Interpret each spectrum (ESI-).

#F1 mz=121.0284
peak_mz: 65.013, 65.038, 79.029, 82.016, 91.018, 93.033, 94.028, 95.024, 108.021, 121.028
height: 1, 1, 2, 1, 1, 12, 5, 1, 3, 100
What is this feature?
Mass differences fit CO to 93.033. Low-mass fragments fit 108.021 C4H2N3O-. No formula scored well. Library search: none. Collision energy 27.5.

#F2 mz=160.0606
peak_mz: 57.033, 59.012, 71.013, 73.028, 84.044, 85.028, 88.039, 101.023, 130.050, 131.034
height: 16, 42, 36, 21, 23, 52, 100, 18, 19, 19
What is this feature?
Mass differences fit CH2O to 130.050, C2H5NO2 to 85.028. No formula scored well. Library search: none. Collision energy 27.5.

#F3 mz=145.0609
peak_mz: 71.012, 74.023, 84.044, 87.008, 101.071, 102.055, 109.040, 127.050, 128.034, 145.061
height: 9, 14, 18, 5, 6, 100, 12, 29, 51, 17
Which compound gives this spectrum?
Mass differences fit NH3 to 128.034, H2O to 127.050, 2 H2O to 109.040, HNCO to 102.055. No formula scored well. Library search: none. Collision energy 27.5.

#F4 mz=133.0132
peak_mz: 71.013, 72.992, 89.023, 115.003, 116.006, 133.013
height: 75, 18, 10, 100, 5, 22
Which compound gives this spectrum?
Mass differences fit H2O to 115.003, CO2 to 89.023, C2H4O2 to 72.992. No formula scored well. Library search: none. Collision energy 27.5.

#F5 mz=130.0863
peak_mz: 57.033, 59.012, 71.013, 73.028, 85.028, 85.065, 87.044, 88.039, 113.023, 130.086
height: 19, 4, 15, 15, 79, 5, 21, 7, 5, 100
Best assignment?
Mass differences fit C2H7N to 85.028, C3H9N to 71.013. No formula scored well. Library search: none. Collision energy 27.5.

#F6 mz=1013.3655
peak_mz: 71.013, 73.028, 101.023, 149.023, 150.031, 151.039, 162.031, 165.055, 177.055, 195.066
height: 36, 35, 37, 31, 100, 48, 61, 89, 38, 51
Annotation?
Low-mass fragments fit 150.031 C6H4N3O2-. No formula scored well. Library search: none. Collision energy 27.5.

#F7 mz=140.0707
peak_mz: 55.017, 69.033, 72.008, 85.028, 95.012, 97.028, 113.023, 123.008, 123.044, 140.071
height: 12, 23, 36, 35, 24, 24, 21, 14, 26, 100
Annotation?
Mass differences fit NH3 to 123.044, C2H7N to 95.012, C5H8 to 72.008. No formula scored well. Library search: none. Collision energy 27.5.

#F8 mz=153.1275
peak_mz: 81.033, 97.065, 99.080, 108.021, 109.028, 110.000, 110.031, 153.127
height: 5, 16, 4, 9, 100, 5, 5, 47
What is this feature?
Mass differences fit C4H8 to 97.065. No formula scored well. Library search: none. Collision energy 27.5.

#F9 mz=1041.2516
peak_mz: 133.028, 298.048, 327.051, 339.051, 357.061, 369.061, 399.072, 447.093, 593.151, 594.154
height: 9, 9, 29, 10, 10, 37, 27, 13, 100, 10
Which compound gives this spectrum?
Peaks explained: 593.151 C27H29O15-, 327.051 C17H11O7-. Tentative composition C48H49O26-. Collision energy 27.5.

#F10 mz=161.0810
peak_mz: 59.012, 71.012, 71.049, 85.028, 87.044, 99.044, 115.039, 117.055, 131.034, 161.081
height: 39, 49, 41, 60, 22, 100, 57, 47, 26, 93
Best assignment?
Mass differences fit C2H6O to 115.039. No formula scored well. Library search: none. Collision energy 27.5.

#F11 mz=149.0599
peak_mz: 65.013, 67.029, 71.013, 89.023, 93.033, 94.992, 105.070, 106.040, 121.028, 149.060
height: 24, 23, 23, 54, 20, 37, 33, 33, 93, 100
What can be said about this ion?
Mass differences fit C2H4 to 121.028, CO2 to 105.070, C6H6 to 71.013. No formula scored well. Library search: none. Collision energy 27.5.

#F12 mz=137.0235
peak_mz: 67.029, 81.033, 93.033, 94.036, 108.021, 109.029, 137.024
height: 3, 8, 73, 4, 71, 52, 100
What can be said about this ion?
Mass differences fit CO to 109.029, CO2 to 93.033. Low-mass fragments fit 108.021 C4H2N3O-. No formula scored well. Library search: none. Collision energy 27.5.

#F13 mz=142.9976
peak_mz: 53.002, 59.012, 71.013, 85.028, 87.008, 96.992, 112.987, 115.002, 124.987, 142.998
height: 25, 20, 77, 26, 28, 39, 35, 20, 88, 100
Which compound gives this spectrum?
Mass differences fit H2O to 124.987, CO to 115.002, CH2O to 112.987, CH2O2 to 96.992. No formula scored well. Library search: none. Collision energy 27.5.

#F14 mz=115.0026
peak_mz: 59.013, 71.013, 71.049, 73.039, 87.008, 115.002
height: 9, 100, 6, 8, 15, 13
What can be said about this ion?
Mass differences fit CO to 87.008, CO2 to 71.013. No formula scored well. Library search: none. Collision energy 27.5.

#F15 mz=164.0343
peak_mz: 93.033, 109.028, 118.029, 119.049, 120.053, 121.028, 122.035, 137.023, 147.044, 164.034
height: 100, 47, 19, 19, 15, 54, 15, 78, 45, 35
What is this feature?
Mass differences fit HCN to 137.023, HNCO to 121.028, CH2O2 to 118.029. No formula scored well. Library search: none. Collision energy 27.5.

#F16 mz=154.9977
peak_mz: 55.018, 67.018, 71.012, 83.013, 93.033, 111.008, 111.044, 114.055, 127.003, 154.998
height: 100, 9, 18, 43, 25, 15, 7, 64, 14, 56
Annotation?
Mass differences fit CO to 127.003, CO2 to 111.008. No formula scored well. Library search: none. Collision energy 27.5.

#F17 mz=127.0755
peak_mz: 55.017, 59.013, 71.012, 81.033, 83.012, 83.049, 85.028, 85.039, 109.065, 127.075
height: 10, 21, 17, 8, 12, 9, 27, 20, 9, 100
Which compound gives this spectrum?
Mass differences fit H2O to 109.065, C3H6 to 85.028, C4H8 to 71.012, C5H8 to 59.013. No formula scored well. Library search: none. Collision energy 27.5.

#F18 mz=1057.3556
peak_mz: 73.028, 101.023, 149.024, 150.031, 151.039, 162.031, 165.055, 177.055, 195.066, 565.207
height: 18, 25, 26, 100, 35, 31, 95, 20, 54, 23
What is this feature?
Low-mass fragments fit 150.031 C6H4N3O2-. No formula scored well. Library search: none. Collision energy 27.5.

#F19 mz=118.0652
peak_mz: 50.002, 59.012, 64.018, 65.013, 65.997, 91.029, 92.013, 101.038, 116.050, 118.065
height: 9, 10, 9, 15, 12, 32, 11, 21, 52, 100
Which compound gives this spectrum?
Mass differences fit NH3 to 101.038, C5H8 to 50.002. No formula scored well. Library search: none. Collision energy 27.5.

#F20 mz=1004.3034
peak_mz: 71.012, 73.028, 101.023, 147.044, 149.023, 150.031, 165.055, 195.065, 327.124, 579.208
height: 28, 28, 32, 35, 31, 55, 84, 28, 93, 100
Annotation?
Low-mass fragments fit 150.031 C6H4N3O2-. No formula scored well. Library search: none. Collision energy 27.5.

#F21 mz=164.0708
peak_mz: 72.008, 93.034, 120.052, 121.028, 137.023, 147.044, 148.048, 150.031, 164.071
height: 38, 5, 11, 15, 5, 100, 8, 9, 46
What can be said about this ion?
Mass differences fit NH3 to 147.044. No formula scored well. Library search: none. Collision energy 27.5.

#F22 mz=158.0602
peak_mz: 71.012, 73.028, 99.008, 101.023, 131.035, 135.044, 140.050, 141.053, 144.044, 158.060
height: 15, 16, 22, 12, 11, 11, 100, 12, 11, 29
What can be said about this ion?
Mass differences fit H2O to 140.050. Low-mass fragments fit 131.035 C5H7O4-. No formula scored well. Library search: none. Collision energy 27.5.

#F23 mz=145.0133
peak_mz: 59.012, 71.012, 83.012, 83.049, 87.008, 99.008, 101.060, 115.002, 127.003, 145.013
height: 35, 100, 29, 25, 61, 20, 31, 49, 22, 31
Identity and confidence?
Mass differences fit H2O to 127.003, CH2O to 115.002, C2H2O3 to 71.012, C3H2O3 to 59.012. No formula scored well. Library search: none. Collision energy 27.5.

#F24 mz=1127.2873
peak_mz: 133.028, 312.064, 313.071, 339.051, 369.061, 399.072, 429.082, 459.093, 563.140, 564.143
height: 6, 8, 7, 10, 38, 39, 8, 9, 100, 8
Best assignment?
Fragments: 429.082 C21H17O10-, 339.051 C18H11O7-. Tentative composition C52H55O28-. Much of the strong signal is not assigned to this ion. Collision energy 27.5.

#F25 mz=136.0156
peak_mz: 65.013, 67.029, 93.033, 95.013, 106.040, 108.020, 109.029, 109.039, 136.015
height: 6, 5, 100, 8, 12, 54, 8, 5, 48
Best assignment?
Mass differences fit CO to 108.020. Low-mass fragments fit 108.020 C4H2N3O-. No formula scored well. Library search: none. Collision energy 27.5.

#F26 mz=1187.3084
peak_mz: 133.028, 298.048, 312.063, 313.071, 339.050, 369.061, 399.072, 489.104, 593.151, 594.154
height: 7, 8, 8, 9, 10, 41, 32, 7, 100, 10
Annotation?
Main product ions: 489.104 C23H21O12-, 399.072 C20H15O9-. Tentative composition C54H59O30-. Much of the strong signal is not assigned to this ion. Collision energy 27.5.

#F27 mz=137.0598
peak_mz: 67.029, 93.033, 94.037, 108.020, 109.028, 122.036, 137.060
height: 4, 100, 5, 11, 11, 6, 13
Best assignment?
Mass differences fit C2H4 to 109.028. Low-mass fragments fit 122.036 C5H4N3O-, 108.020 C4H2N3O-. No formula scored well. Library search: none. Collision energy 27.5.

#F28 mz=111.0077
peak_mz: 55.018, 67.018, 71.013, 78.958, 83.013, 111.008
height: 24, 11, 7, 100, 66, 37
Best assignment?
Mass differences fit CO to 83.013, CO2 to 67.018. No formula scored well. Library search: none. Collision energy 27.5.

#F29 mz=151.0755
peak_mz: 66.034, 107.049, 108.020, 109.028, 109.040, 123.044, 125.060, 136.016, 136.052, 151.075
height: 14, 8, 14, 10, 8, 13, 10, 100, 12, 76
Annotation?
Mass differences fit C2H4 to 123.044. Low-mass fragments fit 108.020 C4H2N3O-. No formula scored well. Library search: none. Collision energy 27.5.

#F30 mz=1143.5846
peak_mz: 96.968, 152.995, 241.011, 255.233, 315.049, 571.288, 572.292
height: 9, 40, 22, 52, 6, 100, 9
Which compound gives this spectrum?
Fragments: 315.049 C9H16O10P-, 255.233 C16H31O2-, 241.011 C6H10O8P-. Tentative composition C50H97O24P2-. Collision energy 27.5.

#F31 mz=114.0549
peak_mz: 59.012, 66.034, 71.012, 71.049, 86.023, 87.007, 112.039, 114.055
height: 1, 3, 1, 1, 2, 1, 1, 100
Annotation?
Mass differences fit C2H4 to 86.023, HNCO to 71.049. No formula scored well. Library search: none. Collision energy 27.5.

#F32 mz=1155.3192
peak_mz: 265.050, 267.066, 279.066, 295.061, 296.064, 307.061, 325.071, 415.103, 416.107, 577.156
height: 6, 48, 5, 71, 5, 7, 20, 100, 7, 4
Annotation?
Tentative composition C54H59O28-. Collision energy 27.5.

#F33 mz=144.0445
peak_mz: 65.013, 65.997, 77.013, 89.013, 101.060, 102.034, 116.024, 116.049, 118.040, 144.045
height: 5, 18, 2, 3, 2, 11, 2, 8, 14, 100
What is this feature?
Mass differences fit CO to 116.049, C2H2O to 102.034, C6H6 to 65.997. No formula scored well. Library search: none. Collision energy 27.5.

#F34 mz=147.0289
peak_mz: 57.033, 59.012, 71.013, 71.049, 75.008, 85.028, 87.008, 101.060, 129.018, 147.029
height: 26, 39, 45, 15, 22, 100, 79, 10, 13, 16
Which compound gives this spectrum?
Mass differences fit H2O to 129.018, C2H4O2 to 87.008. No formula scored well. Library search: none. Collision energy 27.5.

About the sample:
Source given for the study: Passiflora edulis
Acquired on: Q Exactive
Dataset: Reference metabolome of Passiflora edulis, several tissues, redundant spectra removed
